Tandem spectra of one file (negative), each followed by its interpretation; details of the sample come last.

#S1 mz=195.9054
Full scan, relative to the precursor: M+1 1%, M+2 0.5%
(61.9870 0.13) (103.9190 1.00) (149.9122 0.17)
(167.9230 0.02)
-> Likely inorganic or metal-containing ion. Confidence 0.80. tR 750 s. Energy setting: 30.

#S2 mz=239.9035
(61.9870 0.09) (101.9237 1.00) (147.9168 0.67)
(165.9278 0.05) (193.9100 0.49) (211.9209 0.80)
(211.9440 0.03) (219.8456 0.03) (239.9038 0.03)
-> Likely inorganic or metal-containing ion. Confidence 0.80. tR 750 s. Energy setting: 30.

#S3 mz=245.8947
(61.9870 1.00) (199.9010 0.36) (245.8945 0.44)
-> Likely inorganic or metal-containing ion. A better scan would help confirm this. Confidence 0.78. tR 751 s. Energy setting: 30.

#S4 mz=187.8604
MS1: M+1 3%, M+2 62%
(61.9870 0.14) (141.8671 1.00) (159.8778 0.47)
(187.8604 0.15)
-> Likely inorganic or metal-containing ion. Confidence 0.80. tR 752 s. Energy setting: 30.

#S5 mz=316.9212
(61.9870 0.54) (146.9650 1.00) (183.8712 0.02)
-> Reads as salt cluster ion (N4O12Na3-). Confidence 0.89. tR 752 s. Energy setting: 30.

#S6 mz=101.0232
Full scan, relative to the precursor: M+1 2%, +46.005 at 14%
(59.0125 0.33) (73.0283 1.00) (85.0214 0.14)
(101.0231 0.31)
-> Best ion formula, uncertain: C4H5O3-. Confidence 0.90. tR 752 s. Energy setting: 30.
Fragment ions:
  101.0231 precursor
  73.0283 C3H5O2- loss of CO
  59.0125 C2H3O2- loss of C2H2O

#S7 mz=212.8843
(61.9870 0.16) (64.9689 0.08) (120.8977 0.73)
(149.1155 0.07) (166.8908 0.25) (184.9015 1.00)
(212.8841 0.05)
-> Likely inorganic or metal-containing ion. Confidence 0.80. tR 752 s. Energy setting: 30.

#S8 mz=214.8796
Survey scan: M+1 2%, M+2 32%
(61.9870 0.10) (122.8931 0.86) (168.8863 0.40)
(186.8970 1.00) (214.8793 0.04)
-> Likely inorganic or metal-containing ion. Confidence 0.80. tR 752 s. Energy setting: 30.

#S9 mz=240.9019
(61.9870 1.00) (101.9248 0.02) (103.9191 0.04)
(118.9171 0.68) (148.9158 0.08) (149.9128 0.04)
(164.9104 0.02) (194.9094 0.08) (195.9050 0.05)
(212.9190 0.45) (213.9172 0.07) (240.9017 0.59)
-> Likely inorganic or metal-containing ion. Confidence 0.80. tR 753 s. Energy setting: 30.

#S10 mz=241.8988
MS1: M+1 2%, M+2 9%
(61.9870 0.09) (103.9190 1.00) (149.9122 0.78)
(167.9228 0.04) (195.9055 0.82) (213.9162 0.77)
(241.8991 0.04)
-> Likely inorganic or metal-containing ion. Confidence 0.80. tR 753 s. Energy setting: 30.

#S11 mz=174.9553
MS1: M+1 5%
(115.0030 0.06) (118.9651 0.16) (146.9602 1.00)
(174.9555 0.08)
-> Likely inorganic or metal-containing ion. Confidence 0.80. tR 753 s. Energy setting: 30.

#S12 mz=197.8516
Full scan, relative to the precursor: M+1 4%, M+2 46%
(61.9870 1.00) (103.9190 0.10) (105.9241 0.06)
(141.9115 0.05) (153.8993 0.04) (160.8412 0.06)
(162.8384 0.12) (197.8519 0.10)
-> Likely inorganic or metal-containing ion. Confidence 0.80. tR 753 s. Energy setting: 30.

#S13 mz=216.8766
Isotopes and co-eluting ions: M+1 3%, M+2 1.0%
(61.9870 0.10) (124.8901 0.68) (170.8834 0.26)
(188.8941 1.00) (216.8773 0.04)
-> Likely inorganic or metal-containing ion. Confidence 0.80. tR 754 s. Energy setting: 30.

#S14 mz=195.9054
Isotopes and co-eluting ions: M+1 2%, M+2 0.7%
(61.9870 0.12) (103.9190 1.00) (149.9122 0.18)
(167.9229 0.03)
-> Likely inorganic or metal-containing ion. Confidence 0.80. tR 754 s. Energy setting: 30.

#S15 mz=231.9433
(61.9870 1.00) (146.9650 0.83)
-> Likely inorganic or metal-containing ion. Confidence 0.80. tR 754 s. Energy setting: 30.

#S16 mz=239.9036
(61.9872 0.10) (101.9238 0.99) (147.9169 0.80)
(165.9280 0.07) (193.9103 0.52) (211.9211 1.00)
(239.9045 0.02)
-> Likely inorganic or metal-containing ion. Confidence 0.80. tR 754 s. Energy setting: 30.

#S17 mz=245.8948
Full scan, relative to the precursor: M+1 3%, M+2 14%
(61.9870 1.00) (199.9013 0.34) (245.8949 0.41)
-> Likely inorganic or metal-containing ion. A better scan would help confirm this. Confidence 0.78. tR 754 s. Energy setting: 30.

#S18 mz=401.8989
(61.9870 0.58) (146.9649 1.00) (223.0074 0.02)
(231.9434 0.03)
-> Reads as salt cluster ion (N5O15Na4-). Confidence 0.97. tR 755 s. Energy setting: 30.

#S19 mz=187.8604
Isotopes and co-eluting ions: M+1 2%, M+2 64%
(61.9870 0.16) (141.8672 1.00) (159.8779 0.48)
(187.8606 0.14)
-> Likely inorganic or metal-containing ion. Confidence 0.80. tR 755 s. Energy setting: 30.

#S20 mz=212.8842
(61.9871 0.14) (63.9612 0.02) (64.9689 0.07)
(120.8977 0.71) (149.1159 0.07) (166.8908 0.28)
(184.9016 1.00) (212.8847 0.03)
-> Likely inorganic or metal-containing ion. Confidence 0.80. tR 756 s. Energy setting: 30.

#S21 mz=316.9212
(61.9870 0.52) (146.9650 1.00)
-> Likely inorganic or metal-containing ion. Confidence 0.65. tR 756 s. Energy setting: 30.

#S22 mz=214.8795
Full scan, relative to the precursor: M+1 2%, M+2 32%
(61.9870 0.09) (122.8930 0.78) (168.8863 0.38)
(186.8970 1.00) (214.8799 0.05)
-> Likely inorganic or metal-containing ion. Confidence 0.80. tR 756 s. Energy setting: 30.

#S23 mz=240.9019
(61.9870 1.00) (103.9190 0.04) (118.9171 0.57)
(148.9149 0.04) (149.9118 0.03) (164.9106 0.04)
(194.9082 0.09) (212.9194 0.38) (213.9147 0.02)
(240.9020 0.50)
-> Likely inorganic or metal-containing ion. Confidence 0.80. tR 756 s. Energy setting: 30.

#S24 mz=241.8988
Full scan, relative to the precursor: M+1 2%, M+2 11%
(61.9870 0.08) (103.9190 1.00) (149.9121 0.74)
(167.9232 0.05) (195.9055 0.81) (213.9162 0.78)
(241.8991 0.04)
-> Likely inorganic or metal-containing ion. Confidence 0.80. tR 756 s. Energy setting: 30.

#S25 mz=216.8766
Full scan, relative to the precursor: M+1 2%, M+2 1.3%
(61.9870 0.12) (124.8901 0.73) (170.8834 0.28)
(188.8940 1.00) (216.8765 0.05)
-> Likely inorganic or metal-containing ion. Confidence 0.80. tR 757 s. Energy setting: 30.

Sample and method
Organism: Arabidopsis thaliana
Acquired on: Thermo Q Exactive HF hybrid Orbitrap
This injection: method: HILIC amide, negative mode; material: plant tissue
Data set: Arabidopsis Nit1 knockout metabolomics
